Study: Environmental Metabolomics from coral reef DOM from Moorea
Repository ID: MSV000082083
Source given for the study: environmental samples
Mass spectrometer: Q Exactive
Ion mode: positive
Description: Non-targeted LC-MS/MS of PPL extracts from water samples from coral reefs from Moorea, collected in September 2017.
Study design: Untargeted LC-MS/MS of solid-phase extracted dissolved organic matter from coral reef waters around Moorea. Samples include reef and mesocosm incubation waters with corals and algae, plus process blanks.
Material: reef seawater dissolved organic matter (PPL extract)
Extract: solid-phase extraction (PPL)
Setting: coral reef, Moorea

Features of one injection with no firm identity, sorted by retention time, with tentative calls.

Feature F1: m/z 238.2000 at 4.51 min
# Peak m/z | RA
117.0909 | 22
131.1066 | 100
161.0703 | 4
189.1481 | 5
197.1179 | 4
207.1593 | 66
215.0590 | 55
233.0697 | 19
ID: Not annotated.

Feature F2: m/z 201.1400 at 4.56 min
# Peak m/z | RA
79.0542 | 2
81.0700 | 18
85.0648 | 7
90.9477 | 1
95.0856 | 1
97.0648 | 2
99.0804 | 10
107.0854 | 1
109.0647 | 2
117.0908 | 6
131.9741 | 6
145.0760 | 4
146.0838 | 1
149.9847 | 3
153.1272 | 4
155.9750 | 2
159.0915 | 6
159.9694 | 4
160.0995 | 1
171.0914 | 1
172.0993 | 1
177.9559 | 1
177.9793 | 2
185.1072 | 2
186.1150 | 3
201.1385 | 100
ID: Fragments with one fitting formula: 171.0914 C11H11N2+, 159.0915 C10H11N2+, 145.0760 C9H9N2+, 107.0854 C8H11+, 81.0700 C6H9+, 79.0542 C6H7+. Often a marker: 159.0915 (tryptophan immonium); isomers are possible.

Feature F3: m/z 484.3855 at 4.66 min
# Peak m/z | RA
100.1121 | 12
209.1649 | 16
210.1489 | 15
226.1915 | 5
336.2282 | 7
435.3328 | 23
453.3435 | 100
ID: Precursor loses CH5N to 453.3435. Fragments with one fitting formula: 100.1121 C6H14N+.

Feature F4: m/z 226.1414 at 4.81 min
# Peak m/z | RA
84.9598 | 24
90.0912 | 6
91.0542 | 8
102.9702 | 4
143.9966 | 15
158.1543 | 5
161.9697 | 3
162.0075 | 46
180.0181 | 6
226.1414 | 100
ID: Fragments with one fitting formula: 158.1543 C9H20NO+, 90.0912 C4H12NO+.

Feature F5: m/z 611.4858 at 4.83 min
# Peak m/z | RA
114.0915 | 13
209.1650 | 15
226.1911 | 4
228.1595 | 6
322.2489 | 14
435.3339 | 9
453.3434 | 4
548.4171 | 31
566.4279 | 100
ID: Precursor loses C2H7N to 566.4279. Fragments with one fitting formula: 114.0915 C6H12NO+.

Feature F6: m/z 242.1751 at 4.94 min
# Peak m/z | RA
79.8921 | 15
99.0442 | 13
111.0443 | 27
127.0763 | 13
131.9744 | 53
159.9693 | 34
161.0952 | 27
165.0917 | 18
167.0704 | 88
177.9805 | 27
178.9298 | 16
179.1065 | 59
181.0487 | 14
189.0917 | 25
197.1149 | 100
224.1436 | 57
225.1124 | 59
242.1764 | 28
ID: Tentative composition C13H24NO3+. This ion alone may not settle the call. Some main peaks are unassigned, so the spectrum may be mixed.

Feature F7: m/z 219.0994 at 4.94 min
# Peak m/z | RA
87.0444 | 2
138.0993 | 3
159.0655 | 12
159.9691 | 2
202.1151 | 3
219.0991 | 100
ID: The ion is C11H16NaO3+. This ion alone may not settle the call.

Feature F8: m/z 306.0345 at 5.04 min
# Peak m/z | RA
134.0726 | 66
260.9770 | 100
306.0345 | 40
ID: Precursor loses C2H7N to 260.9770. Tentative formulas, best first: C8H14NNaO8P+ (score 0.70, explains 100%); C15H13ClNO2S+ (score 0.21, explains 100%). If right, neutral C8H14NO8P, [M+Na]+.

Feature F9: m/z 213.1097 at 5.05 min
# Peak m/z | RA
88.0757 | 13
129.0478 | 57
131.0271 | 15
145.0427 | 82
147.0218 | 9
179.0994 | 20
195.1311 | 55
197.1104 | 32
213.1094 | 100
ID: Tentative composition C9H18NaO4+. This ion alone may not settle the call.

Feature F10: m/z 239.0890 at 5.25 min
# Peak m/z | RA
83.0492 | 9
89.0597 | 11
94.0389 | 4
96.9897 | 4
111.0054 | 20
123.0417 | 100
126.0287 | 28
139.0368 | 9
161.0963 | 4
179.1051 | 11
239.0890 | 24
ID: Tentative composition C10H16NaO5+.
Peak assignments: 239.0890 = C10H16NaO5+ (precursor); 139.0368 = C5H8NaO3+; 123.0417 = C5H8NaO2+; 111.0054 = C3H4NaO3+; 96.9897 = C2H2NaO3+; 89.0597 = C4H9O2+; 83.0492 = C5H7O+

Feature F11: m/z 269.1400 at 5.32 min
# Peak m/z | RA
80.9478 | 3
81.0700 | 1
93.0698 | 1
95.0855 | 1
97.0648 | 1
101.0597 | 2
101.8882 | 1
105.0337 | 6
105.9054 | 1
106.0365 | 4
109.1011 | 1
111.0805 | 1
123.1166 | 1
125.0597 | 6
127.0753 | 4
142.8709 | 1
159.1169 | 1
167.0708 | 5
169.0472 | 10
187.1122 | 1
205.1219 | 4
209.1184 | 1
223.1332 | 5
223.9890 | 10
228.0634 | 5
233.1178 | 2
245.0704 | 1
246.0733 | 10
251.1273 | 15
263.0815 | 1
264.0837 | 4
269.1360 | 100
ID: Precursor loses 2 H2O to 233.1178. Fragments with one fitting formula: 167.0708 C9H11O3+, 159.1169 C12H15+, 127.0753 C7H11O2+, 125.0597 C7H9O2+, 123.1166 C9H15+, 111.0805 C7H11O+, 109.1011 C8H13+, 101.0597 C5H9O2+, 97.0648 C6H9O+, 95.0855 C7H11+, 93.0698 C7H9+, 81.0700 C6H9+.

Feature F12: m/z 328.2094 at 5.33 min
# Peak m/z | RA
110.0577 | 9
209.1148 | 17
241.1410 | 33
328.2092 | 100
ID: Tentative composition C15H31NNaO5+.
Peak assignments: 328.2092 = C15H31NNaO5+ (precursor); 241.1410 = C11H22NaO4+; 209.1148 = C10H18NaO3+; 110.0577 = C4H9NNaO+

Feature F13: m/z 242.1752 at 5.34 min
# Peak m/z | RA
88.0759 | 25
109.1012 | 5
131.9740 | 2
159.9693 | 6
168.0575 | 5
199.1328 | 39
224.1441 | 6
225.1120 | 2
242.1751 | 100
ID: C13H24NO3+; most likely C13H23NO3 as [M+H]+. No structure assigned.
Peak assignments: 242.1751 = C13H24NO3+ (precursor); 199.1328 = C11H19O3+; 109.1012 = C8H13+; 88.0759 = C4H10NO+

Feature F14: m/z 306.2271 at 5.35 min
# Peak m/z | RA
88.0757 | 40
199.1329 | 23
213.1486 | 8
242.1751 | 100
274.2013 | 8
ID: Tentative formulas, best first: C15H32NO5+ (score 0.75, explains 80%). If C15H32NO5+: assigned ions: 274.2013 C14H28NO4+, 242.1751 C13H24NO3+, 213.1486 C12H21O3+, 88.0757 C4H10NO+.

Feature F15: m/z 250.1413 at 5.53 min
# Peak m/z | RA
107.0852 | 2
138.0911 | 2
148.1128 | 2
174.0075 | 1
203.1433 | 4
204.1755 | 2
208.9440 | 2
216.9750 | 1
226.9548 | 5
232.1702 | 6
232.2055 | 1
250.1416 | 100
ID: Tentative composition C12H21NNaO3+. This ion alone may not settle the call.
